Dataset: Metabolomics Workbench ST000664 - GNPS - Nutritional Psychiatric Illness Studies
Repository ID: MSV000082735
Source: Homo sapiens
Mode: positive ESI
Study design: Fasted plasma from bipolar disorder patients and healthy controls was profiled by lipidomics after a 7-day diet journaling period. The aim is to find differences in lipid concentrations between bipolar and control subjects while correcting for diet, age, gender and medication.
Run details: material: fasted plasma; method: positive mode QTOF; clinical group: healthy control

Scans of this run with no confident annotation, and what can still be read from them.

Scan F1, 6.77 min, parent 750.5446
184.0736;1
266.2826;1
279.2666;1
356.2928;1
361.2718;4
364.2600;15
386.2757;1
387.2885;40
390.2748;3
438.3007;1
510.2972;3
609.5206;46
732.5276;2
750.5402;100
Ion formula C43H77NO7P+; adduct and structure open. Likely class: Glycerophospholipids. (p = 1.00).
Peak formulas, by exact mass: 361.2718 C23H37O3+; 364.2600 C18H39NO4P+; 387.2885 C25H39O3+; 390.2748 C20H41NO4P+; 510.2972 C27H45NO6P+; 750.5402 precursor

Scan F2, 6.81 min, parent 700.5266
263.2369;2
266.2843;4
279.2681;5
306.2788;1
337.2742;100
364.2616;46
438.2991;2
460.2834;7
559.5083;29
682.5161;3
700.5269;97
Tentatively the lipid PE O-34:3 (C39H74NO7P, [M+H]+). (p = 0.58).
Peak formulas, by exact mass: 279.2681 C19H35O+; 337.2742 C21H37O3+; 460.2834 C23H43NO6P+; 559.5083 C37H67O3+; 700.5269 precursor

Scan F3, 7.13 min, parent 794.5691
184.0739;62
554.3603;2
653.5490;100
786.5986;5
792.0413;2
Ion formula probably C45H81NO8P+.

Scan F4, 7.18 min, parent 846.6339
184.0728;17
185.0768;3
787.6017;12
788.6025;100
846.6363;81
Tentatively the lipid PC O-42:7 (C50H88NO7P, [M+H]+). A better scan would help confirm this. (p = 0.66).
Peak formulas, by exact mass: 184.0728 C5H15NO4P+; 787.6017 C48H84O6P+ loss of C2H5NO; 788.6025 C47H83NO6P+ loss of C3H6O; 846.6363 precursor

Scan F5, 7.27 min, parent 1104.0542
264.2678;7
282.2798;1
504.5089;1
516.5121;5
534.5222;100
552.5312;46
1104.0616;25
Ion formula probably C70H139N2O6+. Some main peaks are unassigned, so the spectrum may be mixed.

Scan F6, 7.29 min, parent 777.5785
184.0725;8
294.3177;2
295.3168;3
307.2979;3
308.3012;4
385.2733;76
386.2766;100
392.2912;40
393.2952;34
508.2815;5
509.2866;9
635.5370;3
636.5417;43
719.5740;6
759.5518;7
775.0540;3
Ion formula probably C46H82O7P+. This ion alone may not settle the call. (p = 0.58).
Peak formulas, by exact mass: 392.2912 C24H40O4+•; 719.5740 C44H80O5P+ loss of C2H2O2

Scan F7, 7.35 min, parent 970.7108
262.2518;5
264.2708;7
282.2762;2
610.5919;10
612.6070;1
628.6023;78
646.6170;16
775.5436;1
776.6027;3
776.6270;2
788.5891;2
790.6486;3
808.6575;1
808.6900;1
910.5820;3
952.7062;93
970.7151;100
Tentatively the lipid Hex2Cer 42:3;O2 (C54H99NO13, [M+H]+). (p = 0.58).
Peak formulas, by exact mass: 262.2518 C18H32N+; 264.2708 C18H34N+; 610.5919 C42H76NO+; 628.6023 C42H78NO2+; 646.6170 C42H80NO3+; 952.7062 C54H98NO12+ loss of H2O; 970.7151 precursor

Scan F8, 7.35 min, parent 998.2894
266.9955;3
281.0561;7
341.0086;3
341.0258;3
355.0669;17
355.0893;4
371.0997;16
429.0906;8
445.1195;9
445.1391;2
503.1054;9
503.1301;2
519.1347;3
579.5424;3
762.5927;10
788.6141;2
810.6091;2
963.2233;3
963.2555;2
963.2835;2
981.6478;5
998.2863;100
Reads as siloxane background ion. A better scan would help confirm this. (p = 0.93)
